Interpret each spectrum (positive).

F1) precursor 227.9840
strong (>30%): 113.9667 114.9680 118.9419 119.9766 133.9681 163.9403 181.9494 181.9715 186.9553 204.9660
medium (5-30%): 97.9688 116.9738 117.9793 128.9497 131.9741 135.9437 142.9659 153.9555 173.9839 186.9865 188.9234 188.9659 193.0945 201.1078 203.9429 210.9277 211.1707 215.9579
Likely inorganic or metal-containing ion. This scan alone may not settle the call. Retention time: 629 s.

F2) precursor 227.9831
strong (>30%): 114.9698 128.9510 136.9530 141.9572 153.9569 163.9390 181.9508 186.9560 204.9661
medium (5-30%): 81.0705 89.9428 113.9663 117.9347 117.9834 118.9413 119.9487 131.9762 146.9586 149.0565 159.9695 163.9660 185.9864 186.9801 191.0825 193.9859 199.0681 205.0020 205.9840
Likely inorganic or metal-containing ion. Retention time: 636 s.

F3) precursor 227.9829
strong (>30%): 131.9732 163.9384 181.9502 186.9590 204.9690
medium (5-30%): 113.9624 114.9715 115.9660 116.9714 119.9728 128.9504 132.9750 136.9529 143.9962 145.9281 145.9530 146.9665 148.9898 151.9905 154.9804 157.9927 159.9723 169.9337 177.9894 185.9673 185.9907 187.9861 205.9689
Likely inorganic or metal-containing ion. This scan alone may not settle the call. Retention time: 631 s.

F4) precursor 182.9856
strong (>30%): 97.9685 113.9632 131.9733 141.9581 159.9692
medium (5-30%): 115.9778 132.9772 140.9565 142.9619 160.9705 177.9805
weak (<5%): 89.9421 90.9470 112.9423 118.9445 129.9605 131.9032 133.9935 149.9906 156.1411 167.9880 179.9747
Likely inorganic or metal-containing ion. Retention time: 629 s.

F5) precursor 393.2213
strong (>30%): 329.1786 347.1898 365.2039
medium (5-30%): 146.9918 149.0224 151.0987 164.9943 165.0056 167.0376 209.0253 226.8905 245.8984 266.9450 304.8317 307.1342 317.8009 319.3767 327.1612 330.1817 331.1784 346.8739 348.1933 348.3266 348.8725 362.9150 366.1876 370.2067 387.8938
Ranked ion formulas (unconfirmed): C21H33N2O3S+, score 0.12. Retention time: 630 s.

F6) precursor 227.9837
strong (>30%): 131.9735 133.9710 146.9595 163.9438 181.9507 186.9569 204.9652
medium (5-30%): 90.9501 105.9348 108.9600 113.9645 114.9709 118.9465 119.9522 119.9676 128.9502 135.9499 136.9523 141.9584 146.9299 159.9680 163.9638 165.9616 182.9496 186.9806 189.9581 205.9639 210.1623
Likely inorganic or metal-containing ion. Retention time: 630 s.

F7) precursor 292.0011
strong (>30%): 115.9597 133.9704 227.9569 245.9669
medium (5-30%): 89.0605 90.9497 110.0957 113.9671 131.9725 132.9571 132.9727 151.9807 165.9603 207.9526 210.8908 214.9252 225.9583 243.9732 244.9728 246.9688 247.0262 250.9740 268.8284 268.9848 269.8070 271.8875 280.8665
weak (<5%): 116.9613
Likely inorganic or metal-containing ion. Retention time: 629 s.

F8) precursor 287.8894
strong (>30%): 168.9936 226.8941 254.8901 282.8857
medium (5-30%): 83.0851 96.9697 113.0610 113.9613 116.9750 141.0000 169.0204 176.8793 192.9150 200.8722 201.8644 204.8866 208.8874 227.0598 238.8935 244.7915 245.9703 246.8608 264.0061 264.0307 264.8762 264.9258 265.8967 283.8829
Likely inorganic or metal-containing ion. This scan alone may not settle the call. Retention time: 627 s.

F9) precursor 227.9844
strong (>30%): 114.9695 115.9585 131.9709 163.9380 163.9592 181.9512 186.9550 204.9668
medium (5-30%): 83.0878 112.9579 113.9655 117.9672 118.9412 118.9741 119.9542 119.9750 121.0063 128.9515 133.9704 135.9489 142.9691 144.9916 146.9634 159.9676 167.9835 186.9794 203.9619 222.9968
Likely inorganic or metal-containing ion. This scan alone may not settle the call. Retention time: 634 s.

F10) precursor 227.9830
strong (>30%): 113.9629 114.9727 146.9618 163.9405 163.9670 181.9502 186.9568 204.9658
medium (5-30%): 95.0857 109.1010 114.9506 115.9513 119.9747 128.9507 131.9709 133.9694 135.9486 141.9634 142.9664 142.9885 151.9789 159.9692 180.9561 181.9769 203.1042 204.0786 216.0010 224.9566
Likely inorganic or metal-containing ion. This scan alone may not settle the call. Retention time: 638 s.

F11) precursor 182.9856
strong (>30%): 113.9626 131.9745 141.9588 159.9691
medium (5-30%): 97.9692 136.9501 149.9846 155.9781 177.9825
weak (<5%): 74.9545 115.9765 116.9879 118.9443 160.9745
Likely inorganic or metal-containing ion. Retention time: 638 s.

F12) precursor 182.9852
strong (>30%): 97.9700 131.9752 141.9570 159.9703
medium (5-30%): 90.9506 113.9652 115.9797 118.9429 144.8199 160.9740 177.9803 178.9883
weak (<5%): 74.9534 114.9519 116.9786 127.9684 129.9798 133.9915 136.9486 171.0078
Likely inorganic or metal-containing ion. Retention time: 632 s.

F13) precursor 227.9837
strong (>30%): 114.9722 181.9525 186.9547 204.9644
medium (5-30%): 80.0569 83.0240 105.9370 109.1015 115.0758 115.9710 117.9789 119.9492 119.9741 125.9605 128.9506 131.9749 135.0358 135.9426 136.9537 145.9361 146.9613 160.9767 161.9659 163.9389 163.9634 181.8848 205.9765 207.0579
Likely inorganic or metal-containing ion. This scan alone may not settle the call. Retention time: 634 s.

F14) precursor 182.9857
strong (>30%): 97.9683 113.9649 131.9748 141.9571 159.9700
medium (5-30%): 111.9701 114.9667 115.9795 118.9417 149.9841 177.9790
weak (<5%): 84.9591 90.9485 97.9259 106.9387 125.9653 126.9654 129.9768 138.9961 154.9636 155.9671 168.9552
Likely inorganic or metal-containing ion. Retention time: 635 s.

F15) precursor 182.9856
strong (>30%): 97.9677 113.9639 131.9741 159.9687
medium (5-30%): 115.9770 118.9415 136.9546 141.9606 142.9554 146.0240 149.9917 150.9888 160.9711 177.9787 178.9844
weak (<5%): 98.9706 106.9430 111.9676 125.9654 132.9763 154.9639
Likely inorganic or metal-containing ion. Retention time: 635 s.

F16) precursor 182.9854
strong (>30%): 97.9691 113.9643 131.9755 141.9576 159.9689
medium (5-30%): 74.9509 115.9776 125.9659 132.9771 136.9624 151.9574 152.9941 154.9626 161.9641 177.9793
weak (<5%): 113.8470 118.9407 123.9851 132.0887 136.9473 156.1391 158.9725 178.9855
Likely inorganic or metal-containing ion. Retention time: 637 s.

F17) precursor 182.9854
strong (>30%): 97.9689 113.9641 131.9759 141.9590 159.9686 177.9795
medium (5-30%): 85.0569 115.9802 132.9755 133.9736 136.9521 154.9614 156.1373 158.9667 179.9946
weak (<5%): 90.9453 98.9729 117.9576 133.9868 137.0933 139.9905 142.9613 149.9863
Likely inorganic or metal-containing ion. Retention time: 638 s.

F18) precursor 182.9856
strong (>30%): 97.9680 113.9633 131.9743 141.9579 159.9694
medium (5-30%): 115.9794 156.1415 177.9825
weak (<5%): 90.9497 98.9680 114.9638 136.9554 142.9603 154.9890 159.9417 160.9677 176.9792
Likely inorganic or metal-containing ion. Retention time: 636 s.

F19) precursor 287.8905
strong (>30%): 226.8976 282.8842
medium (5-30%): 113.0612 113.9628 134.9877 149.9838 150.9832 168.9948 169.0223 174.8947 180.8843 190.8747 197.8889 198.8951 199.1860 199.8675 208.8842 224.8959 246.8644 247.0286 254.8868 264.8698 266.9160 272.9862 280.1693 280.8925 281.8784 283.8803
Best ion formula, uncertain: C4H4BrNO7P+. Much of the strong signal is not assigned to this ion. Retention time: 626 s.

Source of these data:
Acquired on: maXis
Method: RP C18 LC-MS/MS positive, maXis qTOF
Run type: blank
Study: AMG 500 antibiotics 09222016
